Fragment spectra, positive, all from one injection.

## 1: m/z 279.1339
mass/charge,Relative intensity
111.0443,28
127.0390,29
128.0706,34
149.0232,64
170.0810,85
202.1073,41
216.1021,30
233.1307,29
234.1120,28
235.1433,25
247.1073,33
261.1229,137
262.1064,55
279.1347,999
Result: Fragment formulas: 202.1073 C9H16NO4+, 170.0810 C8H12NO3+, 149.0232 C8H5O3+, 128.0706 C6H10NO2+. Ion formula C14H19N2O4+; adduct and structure open. Estimated probability 0.91. It comes off at 159 s.

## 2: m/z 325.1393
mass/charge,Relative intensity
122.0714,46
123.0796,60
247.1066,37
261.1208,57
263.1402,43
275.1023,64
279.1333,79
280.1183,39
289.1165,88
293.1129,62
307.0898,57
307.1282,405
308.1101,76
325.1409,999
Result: Assigned ions: 280.1183 C14H18NO5+, 275.1023 C14H15N2O4+, 263.1402 C14H19N2O3+. Ion formula C15H21N2O6+; adduct and structure open. It comes off at 151 s.

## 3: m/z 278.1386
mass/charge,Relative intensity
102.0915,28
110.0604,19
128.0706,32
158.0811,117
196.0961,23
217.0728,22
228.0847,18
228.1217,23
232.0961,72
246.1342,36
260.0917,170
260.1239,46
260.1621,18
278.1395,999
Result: Tentative composition C15H20NO4+. The call may need more than this one scan. It comes off at 145 s.

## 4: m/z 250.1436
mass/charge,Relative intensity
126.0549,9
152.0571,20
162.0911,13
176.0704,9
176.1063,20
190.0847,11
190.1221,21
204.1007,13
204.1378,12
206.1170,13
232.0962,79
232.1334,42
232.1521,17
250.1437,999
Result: Tentative composition C14H20NO3+. The call may need more than this one scan. It comes off at 147 s.

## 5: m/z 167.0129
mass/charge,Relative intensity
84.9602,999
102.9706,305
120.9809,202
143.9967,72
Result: Likely inorganic or metal-containing ion. Estimated probability 0.80. It comes off at 141 s.

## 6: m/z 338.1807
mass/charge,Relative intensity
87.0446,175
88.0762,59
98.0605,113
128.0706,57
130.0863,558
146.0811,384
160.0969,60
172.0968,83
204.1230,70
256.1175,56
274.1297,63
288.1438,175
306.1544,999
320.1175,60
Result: Main product ions: 146.0811 C6H12NO3+, 130.0863 C6H12NO2+, 98.0605 C5H8NO+, 87.0446 C4H7O2+. Likely formula C14H27NO8 ([M+H]+, ion C14H28NO8+). Likely class: Organooxygen compounds. Estimated probability 1.00. It comes off at 150 s.

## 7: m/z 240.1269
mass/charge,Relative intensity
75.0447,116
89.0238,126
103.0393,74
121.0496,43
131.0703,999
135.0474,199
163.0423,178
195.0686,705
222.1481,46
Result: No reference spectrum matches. Tentative formulas, best first: C9H22NO4S+, score 0.10. Precursor loses C2H7N to 195.0686. It comes off at 133 s.

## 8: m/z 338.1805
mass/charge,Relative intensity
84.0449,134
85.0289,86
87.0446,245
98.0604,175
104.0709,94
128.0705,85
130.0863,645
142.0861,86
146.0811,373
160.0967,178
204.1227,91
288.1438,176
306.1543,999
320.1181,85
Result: Main product ions: 146.0811 C6H12NO3+, 130.0863 C6H12NO2+. Likely formula C14H27NO8 ([M+H]+, ion C14H28NO8+). Likely class: Organooxygen compounds. Estimated probability 0.99. It comes off at 138 s.

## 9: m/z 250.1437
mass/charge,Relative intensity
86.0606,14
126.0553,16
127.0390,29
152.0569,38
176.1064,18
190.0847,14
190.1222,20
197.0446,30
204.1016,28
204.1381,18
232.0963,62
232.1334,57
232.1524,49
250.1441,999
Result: Tentative composition C14H20NO3+. The call may need more than this one scan. Estimated probability 0.66. It comes off at 156 s.

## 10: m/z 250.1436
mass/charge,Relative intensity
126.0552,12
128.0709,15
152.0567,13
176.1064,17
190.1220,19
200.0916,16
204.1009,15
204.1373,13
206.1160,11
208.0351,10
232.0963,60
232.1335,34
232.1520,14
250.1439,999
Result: Tentative composition C14H20NO3+. The call may need more than this one scan. It comes off at 137 s.

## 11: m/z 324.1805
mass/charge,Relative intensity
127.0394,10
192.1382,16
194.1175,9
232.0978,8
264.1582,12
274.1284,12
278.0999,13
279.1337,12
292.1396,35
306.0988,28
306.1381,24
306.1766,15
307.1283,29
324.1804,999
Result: Ion formula C17H26NO5+; adduct and structure open. Another ion of the same compound would help confirm this. It comes off at 134 s.

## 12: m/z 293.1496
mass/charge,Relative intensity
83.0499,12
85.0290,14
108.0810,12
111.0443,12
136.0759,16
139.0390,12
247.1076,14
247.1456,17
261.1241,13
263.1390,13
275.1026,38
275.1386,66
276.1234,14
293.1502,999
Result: Main product ions: 276.1234 C15H18NO4+, 263.1390 C14H19N2O3+, 247.1456 C14H19N2O2+, 247.1076 C13H15N2O3+, 136.0759 C8H10NO+, 85.0290 C4H5O2+. Tentative composition C15H21N2O4+. Estimated probability 0.75. It comes off at 157 s.

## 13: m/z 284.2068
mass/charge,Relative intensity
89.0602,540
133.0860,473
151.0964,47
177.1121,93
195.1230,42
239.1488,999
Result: Tentatively 3,6,9,12,15-Pentaoxaheptadecan-1-ol, CCOCCOCCOCCOCCOCCO (C12H26O6, [M+NH4]+). Likely class: Organooxygen compounds. Estimated probability 0.54. It comes off at 159 s.
Possible structures for C12H26O6 [M+NH4]+ (probability): 0.54 3,6,9,12,15-Pentaoxaheptadecan-1-ol, CCOCCOCCOCCOCCOCCO; 0.46 not listed

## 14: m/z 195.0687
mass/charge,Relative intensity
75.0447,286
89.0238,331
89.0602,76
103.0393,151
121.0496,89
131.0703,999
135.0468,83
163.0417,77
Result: Fragments: 131.0703 C6H11O3+, 103.0393 C4H7O3+, 89.0238 C3H5O3+, 75.0447 C3H7O2+. Likely formula C7H14O4S ([M+H]+, ion C7H15O4S+). Estimated probability 0.82. It comes off at 140 s.

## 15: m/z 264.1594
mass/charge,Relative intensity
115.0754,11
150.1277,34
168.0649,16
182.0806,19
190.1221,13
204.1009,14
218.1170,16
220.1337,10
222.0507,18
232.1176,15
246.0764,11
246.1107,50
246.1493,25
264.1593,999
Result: Tentative composition C15H22NO3+. A better scan would help confirm this. It comes off at 150 s.

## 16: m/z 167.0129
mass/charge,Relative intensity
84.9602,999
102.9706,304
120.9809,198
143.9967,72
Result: Likely inorganic or metal-containing ion. Estimated probability 0.80. It comes off at 135 s.

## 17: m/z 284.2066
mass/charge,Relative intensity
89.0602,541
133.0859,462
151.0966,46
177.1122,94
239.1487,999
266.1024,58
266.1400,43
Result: Assigned ions: 239.1487 C10H23O6+, 151.0966 C6H15O4+, 133.0859 C6H13O3+, 89.0602 C4H9O2+. Tentatively 3,6,9,12,15-Pentaoxaheptadecan-1-ol, CCOCCOCCOCCOCCOCCO (C12H26O6, [M+NH4]+). Likely class: Organooxygen compounds. Estimated probability 0.53. It comes off at 153 s.
Possible structures for C12H26O6 [M+NH4]+ (probability): 0.53 3,6,9,12,15-Pentaoxaheptadecan-1-ol, CCOCCOCCOCCOCCOCCO; 0.47 not listed

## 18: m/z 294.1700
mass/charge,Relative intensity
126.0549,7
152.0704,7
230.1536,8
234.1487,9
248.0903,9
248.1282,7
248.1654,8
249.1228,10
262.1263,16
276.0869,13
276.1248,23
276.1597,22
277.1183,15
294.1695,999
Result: Fragments: 276.1597 C16H22NO3+, 234.1487 C14H20NO2+, 230.1536 C15H20NO+. Ion formula C16H24NO4+; adduct and structure open. Estimated probability 0.99. It comes off at 154 s.

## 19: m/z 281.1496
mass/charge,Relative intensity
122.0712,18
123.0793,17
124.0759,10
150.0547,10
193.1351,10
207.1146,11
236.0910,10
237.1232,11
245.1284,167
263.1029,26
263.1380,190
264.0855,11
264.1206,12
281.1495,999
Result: Tentative composition C14H21N2O4+. The call may need more than this one scan. It comes off at 140 s.

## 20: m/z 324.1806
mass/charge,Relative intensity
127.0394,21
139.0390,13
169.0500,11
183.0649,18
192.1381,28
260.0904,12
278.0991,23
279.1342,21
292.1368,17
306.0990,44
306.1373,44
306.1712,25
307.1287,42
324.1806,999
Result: Tentative composition C17H26NO5+. A better scan would help confirm this. Estimated probability 0.68. It comes off at 159 s.

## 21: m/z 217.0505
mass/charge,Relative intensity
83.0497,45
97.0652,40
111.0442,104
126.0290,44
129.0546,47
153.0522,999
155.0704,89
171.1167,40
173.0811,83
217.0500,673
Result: Likely formula C7H14O4S ([M+Na]+, ion C7H14NaO4S+). Another ion of the same compound would help confirm this. Estimated probability 0.77. It comes off at 137 s.

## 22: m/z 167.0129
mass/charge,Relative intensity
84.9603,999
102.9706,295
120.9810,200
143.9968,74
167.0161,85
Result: Likely inorganic or metal-containing ion. Estimated probability 0.80. It comes off at 155 s.

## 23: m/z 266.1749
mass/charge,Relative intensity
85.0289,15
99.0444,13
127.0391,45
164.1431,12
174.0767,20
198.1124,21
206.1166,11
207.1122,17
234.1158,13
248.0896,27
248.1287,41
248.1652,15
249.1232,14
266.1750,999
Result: Fragments: 198.1124 C10H16NO3+, 127.0391 C6H7O3+. Ion formula C15H24NO3+; adduct and structure open. It comes off at 155 s.

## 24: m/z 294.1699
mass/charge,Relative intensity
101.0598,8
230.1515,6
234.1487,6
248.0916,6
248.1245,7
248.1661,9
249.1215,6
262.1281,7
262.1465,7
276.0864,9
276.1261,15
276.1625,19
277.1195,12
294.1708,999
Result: Ion formula C16H24NO4+; adduct and structure open. A better scan would help confirm this. It comes off at 148 s.

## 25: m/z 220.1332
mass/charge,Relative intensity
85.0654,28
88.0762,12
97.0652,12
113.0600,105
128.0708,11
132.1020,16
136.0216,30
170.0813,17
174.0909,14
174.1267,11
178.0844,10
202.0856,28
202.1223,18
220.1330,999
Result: Main product ions: 202.1223 C13H16NO+, 113.0600 C6H9O2+, 85.0654 C5H9O+. Likely formula C13H17NO2 ([M+H]+, ion C13H18NO2+). Estimated probability 0.73. It comes off at 155 s.
Possible structures for C13H17NO2 [M+H]+ (probability): 0.10 N-benzyl-5-oxohexanamide, CC(=O)CCCC(=O)NCc1ccccc1; 0.06 N-(4-methylphenyl)-5-oxohexanamide, CC(=O)CCCC(=O)Nc1ccc(C)cc1; 0.84 not listed

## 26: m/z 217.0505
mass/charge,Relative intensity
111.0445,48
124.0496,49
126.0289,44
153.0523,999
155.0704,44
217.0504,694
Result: Likely formula C7H14O4S ([M+Na]+, ion C7H14NaO4S+). Another ion of the same compound would help confirm this. Estimated probability 0.77. It comes off at 131 s.

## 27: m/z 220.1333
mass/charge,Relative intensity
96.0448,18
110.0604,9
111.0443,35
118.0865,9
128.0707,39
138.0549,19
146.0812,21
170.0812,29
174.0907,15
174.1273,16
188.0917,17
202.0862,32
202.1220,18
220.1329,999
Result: Fragment formulas: 128.0707 C6H10NO2+, 111.0443 C6H7O2+. Likely formula C13H17NO2 ([M+H]+, ion C13H18NO2+). Estimated probability 0.77. It comes off at 133 s.

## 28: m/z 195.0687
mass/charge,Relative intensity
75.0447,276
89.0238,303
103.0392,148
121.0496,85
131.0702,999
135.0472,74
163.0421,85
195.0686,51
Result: Assigned ions: 131.0702 C6H11O3+, 103.0392 C4H7O3+, 89.0238 C3H5O3+, 75.0447 C3H7O2+. Likely formula C7H14O4S ([M+H]+, ion C7H15O4S+). Estimated probability 0.83. It comes off at 134 s.

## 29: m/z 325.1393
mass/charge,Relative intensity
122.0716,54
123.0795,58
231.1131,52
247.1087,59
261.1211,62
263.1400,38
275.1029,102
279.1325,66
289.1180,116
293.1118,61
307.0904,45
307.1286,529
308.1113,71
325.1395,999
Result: Peaks explained: 275.1029 C14H15N2O4+, 263.1400 C14H19N2O3+, 247.1087 C13H15N2O3+, 231.1131 C13H15N2O2+. Likely formula C15H20N2O6 ([M+H]+, ion C15H21N2O6+). It comes off at 157 s.

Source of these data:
Study organism: Microbiota
Acquired on: Q Exactive
Material: coral reef dissolved organic matter
Method: Q Exactive
Project: 190325 TX CU18 MCSMAC MeOH H20 FA
